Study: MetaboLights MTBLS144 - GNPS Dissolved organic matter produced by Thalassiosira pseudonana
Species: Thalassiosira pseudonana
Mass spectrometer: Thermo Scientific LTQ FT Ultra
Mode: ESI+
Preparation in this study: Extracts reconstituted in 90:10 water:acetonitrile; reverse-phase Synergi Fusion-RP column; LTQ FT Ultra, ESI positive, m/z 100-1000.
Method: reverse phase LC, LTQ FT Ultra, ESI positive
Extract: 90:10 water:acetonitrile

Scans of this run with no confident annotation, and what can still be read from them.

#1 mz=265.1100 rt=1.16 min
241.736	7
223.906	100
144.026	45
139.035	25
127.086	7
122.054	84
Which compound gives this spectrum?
Ion formula probably C12H17N4OS+. A better scan would help confirm this. Some main peaks are unassigned, so the spectrum may be mixed.

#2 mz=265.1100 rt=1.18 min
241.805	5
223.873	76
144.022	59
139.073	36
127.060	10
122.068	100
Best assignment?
Ion formula probably C12H17N4OS+. A better scan would help confirm this. Some main peaks are unassigned, so the spectrum may be mixed.

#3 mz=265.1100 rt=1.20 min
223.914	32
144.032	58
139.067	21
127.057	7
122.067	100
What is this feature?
Ion formula probably C12H17N4OS+. A better scan would help confirm this. Some main peaks are unassigned, so the spectrum may be mixed.

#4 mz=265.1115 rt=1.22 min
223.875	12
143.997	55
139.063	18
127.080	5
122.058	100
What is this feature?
[M]+ of C12H17N4OS; best candidate, uncertain: Thiamine, Cc1ncc(C[n+]2csc(CCO)c2C)c(N)n1. A better scan would help confirm this. Estimated probability 0.61.
Structure candidates for C12H17N4OS [M]+, most likely first: Thiamine, Cc1ncc(C[n+]2csc(CCO)c2C)c(N)n1, p=61%; Cc1nc(N)cc(C[n+]2csc(CCO)c2C)n1, p=3%; something else, p=36%

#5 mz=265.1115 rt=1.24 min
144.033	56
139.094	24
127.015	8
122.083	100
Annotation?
[M]+ of C12H17N4OS; best candidate, uncertain: Thiamine, Cc1ncc(C[n+]2csc(CCO)c2C)c(N)n1. A better scan would help confirm this. Estimated probability 0.61.
Structure candidates for C12H17N4OS [M]+, most likely first: Thiamine, Cc1ncc(C[n+]2csc(CCO)c2C)c(N)n1, p=61%; Cc1nc(N)cc(C[n+]2csc(CCO)c2C)n1, p=3%; something else, p=36%

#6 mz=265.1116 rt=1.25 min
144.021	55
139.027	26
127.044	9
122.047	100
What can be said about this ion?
[M]+ of C12H17N4OS; best candidate, uncertain: Thiamine, Cc1ncc(C[n+]2csc(CCO)c2C)c(N)n1. A better scan would help confirm this. Estimated probability 0.61.
Structure candidates for C12H17N4OS [M]+, most likely first: Thiamine, Cc1ncc(C[n+]2csc(CCO)c2C)c(N)n1, p=61%; Cc1nc(N)cc(C[n+]2csc(CCO)c2C)n1, p=3%; something else, p=36%

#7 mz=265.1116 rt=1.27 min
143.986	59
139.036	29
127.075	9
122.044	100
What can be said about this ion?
Ion formula probably C12H17N4OS+. A better scan would help confirm this. Some main peaks are unassigned, so the spectrum may be mixed.

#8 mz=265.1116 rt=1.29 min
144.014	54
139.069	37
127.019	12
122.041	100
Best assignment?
Ion formula probably C12H17N4OS+. A better scan would help confirm this. Some main peaks are unassigned, so the spectrum may be mixed.
